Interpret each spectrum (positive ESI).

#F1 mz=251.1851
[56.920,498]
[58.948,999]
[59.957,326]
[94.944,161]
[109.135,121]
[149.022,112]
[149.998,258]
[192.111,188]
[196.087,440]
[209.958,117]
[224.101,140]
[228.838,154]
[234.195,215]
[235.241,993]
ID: Neutral losses: C3H9N to 192.111. Retention time: 0.4 min.

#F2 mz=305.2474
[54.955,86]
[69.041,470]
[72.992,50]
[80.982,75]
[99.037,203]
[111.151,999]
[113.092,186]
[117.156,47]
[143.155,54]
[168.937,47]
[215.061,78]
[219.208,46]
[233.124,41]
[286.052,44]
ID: Ion formula probably C20H33O2+. Some main peaks are unassigned, so the spectrum may be mixed. Retention time: 0.4 min.

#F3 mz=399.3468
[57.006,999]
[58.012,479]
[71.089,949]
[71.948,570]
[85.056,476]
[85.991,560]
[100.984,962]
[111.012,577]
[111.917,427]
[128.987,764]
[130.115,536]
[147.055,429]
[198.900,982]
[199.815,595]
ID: Ion formula probably C24H47O4+. Some main peaks are unassigned, so the spectrum may be mixed. Retention time: 0.4 min.

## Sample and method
Organism or sample type: Homo sapiens
Mass spectrometer: Orbitrap Eclipse
Preparation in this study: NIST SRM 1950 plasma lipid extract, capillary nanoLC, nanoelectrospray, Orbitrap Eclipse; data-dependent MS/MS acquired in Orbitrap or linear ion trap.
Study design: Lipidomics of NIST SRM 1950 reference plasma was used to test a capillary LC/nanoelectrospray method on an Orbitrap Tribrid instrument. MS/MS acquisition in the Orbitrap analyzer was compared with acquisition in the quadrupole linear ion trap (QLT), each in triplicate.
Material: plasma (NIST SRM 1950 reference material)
Method: MS/MS in quadrupole linear ion trap
Dataset: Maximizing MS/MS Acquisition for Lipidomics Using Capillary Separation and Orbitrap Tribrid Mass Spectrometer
Keywords: lipidomics, nanoLC, tribrid instrument
